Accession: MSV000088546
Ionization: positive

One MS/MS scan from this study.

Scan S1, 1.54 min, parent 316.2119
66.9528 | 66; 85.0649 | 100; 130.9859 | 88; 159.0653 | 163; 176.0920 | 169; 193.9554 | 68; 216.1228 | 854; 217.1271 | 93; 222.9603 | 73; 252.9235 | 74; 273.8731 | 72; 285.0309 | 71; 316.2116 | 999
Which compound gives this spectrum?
Ion formula probably C16H30NO5+. (p = 0.62).
Peak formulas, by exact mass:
85.0649: C5H9O+
159.0653: C7H11O4+
176.0920: C7H14NO4+
216.1228: C10H18NO4+
316.2116: C16H30NO5+ precursor
Candidates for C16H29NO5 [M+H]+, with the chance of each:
COC(=O)CCC(=O)OCCN1C(C)(C)CC(O)CC1(C)C (0.28)
none of these (0.72)
